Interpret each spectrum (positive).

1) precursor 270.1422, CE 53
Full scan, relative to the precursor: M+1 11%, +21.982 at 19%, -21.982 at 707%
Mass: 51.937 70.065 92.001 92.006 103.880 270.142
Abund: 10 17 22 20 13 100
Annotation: The ion is C10H21N3NaO4+. This ion alone may not settle the call. It comes off at 1107 s.

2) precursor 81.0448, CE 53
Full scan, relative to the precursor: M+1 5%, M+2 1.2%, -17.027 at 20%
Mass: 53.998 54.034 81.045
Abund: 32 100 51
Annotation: The ion is C4H5N2+. May be an in-source fragment. It comes off at 1110 s.
Annotated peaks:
81.045 C4H5N2+ (precursor)
54.034 C3H4N+ (loss of HCN)

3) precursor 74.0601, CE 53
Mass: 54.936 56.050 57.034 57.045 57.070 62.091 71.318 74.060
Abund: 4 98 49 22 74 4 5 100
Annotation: Ion C3H8NO+, likely [M+H]+ of C3H7NO; structure open. This scan alone may not settle the call. The spectrum may be mixed. It comes off at 1110 s.
Possible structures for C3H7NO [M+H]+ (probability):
Propanamide, CCC(N)=O, p=0.28
Aminoacetone, CC(=O)CN, p=0.12
N-Methylacetamide, CNC(C)=O, p=0.12
Acetone oxime, CC(C)=NO, p=0.03
2-(methylamino)acetaldehyde, CNCC=O, p=0.03
not listed, p=0.42
Annotated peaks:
74.060 C3H8NO+ (precursor)
57.034 C3H5O+ (loss of NH3)
56.050 C3H6N+ (loss of H2O)

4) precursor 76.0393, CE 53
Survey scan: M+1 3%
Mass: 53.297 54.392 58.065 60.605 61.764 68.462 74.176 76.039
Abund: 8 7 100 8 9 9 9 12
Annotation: The ion is C2H6NO2+. This scan alone may not settle the call. Much of the strong signal is not assigned to this ion. It comes off at 1110 s.

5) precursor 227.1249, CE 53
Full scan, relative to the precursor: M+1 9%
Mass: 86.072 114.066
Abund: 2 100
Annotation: The ion is C8H15N6O2+. This scan alone may not settle the call. It comes off at 1110 s.
Annotated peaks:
114.066 C4H8N3O+

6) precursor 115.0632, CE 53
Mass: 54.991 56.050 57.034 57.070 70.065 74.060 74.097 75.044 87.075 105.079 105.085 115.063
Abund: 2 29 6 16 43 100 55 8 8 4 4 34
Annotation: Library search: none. No formula scored well. Low-mass fragments fit 75.044 C3H7O2+, 74.060 C3H8NO+, 70.065 C4H8N+, 57.070 C4H9+, 57.034 C3H5O+, 56.050 C3H6N+. The spectrum may be mixed. It comes off at 1110 s.

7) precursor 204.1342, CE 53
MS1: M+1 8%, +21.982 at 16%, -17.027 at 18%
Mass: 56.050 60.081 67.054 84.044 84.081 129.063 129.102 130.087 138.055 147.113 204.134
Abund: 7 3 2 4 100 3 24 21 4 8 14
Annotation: [M+H]+ of C8H17N3O3; a weak lead is GK dipeptide, NCCCCC(NC(=O)CN)C(=O)O or something close to it. Class: Carboxylic acids and derivatives. It comes off at 1110 s.
Possible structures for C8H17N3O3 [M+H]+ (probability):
GK dipeptide, NCCCCC(NC(=O)CN)C(=O)O, p=0.51
lysylglycine, NCCCCC(N)C(=O)NCC(=O)O, p=0.10
not listed, p=0.39
Annotated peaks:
204.134 C8H18N3O3+ (precursor)
147.113 C6H15N2O2+ (loss of C2H3NO)
130.087 C6H12NO2+ (loss of C2H6N2O)
129.102 C6H13N2O+ (loss of C2H5NO2)
84.081 C5H10N+
56.050 C3H6N+

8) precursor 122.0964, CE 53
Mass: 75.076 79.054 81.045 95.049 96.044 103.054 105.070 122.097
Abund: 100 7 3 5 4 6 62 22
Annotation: The ion is C8H12N+. The spectrum may be mixed. It comes off at 1110 s.

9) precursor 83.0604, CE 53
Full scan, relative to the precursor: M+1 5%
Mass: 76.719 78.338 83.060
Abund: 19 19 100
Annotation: The ion is C4H7N2+. This scan alone may not settle the call. It comes off at 1113 s.

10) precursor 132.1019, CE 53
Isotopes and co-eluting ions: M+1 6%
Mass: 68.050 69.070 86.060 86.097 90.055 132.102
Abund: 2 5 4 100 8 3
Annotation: [M+H]+ of C6H13NO2; a weak lead is Leucine, CC(C)CC(N)C(=O)O or something close to it. Class: Carboxylic acids and derivatives. It comes off at 1113 s.
Possible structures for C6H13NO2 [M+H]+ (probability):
Leucine, CC(C)CC(N)C(=O)O, p=0.55
Isoleucine, CCC(C)C(N)C(=O)O, p=0.06
not listed, p=0.39
Annotated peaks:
132.102 C6H14NO2+ (precursor)
90.055 C3H8NO2+ (loss of C3H6)
86.097 C5H12N+ (loss of CH2O2)
69.070 C5H9+ (loss of CH5NO2)

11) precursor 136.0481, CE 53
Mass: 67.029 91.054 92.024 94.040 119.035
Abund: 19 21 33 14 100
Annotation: The ion is C4H7N3NaO+. This ion alone may not settle the call. The spectrum may be mixed. It comes off at 1114 s.

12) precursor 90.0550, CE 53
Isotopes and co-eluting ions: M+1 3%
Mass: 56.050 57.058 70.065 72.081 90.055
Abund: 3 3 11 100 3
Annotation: The ion is C3H8NO2+. Much of the strong signal is not assigned to this ion. It comes off at 1116 s.

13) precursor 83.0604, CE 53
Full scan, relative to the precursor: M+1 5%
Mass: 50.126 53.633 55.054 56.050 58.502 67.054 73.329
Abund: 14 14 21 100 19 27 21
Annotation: The ion is C4H7N2+. This scan alone may not settle the call. It comes off at 1116 s.

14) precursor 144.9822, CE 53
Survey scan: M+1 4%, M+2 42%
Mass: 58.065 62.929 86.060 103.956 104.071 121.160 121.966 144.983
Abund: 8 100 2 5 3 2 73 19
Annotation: Reads as inorganic or metal-containing ion. It comes off at 1116 s.

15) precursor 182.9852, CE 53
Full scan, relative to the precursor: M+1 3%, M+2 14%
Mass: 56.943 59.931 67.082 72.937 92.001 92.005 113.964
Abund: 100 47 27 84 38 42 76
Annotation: Reads as inorganic or metal-containing ion. It comes off at 1116 s.

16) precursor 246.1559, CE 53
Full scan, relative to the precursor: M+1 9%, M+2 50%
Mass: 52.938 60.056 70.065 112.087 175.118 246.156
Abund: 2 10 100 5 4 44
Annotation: Ion C9H20N5O3+, likely [M+H]+ of C9H19N5O3; structure open. Class: Carboxylic acids and derivatives. This scan alone may not settle the call. It comes off at 1117 s.
Possible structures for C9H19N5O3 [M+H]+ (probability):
Arginylalanine, CC(NC(=O)C(N)CCCNC(=N)N)C(=O)O, p=0.38
alanylarginine, CC(N)C(=O)NC(CCCN=C(N)N)C(=O)O, p=0.04
not listed, p=0.58
Annotated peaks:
246.156 C9H20N5O3+ (precursor)
112.087 C5H10N3+
70.065 C4H8N+

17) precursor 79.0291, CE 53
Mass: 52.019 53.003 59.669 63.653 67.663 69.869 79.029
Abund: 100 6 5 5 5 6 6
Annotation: Ion C4H3N2+, likely [M+H]+ of C4H2N2; structure open. It comes off at 1117 s.
Annotated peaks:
79.029 C4H3N2+ (precursor)
52.019 C3H2N+ (loss of HCN)

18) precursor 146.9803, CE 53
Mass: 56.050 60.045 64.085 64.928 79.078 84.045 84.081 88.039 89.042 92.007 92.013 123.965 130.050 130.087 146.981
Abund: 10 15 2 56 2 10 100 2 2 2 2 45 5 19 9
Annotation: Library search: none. No formula scored well. The spectrum may be mixed. It comes off at 1117 s.

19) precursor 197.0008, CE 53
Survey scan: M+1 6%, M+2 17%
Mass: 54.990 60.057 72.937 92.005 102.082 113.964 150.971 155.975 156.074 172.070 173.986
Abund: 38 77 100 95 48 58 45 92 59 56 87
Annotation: Reads as inorganic or metal-containing ion. It comes off at 1117 s.

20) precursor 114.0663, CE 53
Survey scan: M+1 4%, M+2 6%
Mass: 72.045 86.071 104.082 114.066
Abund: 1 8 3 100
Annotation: Likely Creatinine, CN1CC(=O)NC1=N (C4H7N3O, [M+H]+). It comes off at 1119 s.
Possible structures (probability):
Creatinine, CN1CC(=O)NC1=N as [M+H]+, p=0.71
Creatine, CN(CC(=O)O)C(=N)N as [M+H-H2O]+, p=0.05
not listed, p=0.24
Annotated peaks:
114.066 C4H8N3O+ (precursor)
86.071 C3H8N3+ (loss of CO)
72.045 C3H6NO+ (loss of CH2N2)

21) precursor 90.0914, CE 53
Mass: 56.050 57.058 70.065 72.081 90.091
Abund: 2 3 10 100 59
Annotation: Likely Dimethylethanolamine, CN(C)CCO (C4H11NO, [M+H]+). Class: Organonitrogen compounds. The spectrum may be mixed. It comes off at 1119 s.
Possible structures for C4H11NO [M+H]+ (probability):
Dimethylethanolamine, CN(C)CCO, p=0.77
not listed, p=0.23
Annotated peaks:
90.091 C4H12NO+ (precursor)
72.081 C4H10N+ (loss of H2O)

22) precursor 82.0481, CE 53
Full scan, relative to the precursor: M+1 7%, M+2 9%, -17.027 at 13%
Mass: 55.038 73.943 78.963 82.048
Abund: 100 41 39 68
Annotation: The ion is C4H5N2+. What was isolated is the M+1 isotope of that ion. It comes off at 1120 s.

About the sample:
MS platform: Thermo Q Exactive Orbitrap
Preparation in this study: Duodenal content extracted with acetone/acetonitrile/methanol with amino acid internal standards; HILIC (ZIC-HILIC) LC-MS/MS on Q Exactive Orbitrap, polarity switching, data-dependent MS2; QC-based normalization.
Run type: pooled QC
This injection: chromatography: HILIC; Merck SeQuant ZIC-HILIC (150 x 2.1 mm, 5 µm); sample source: Quality Control; treatment group: Quality Control; material: Duodenum
Dataset: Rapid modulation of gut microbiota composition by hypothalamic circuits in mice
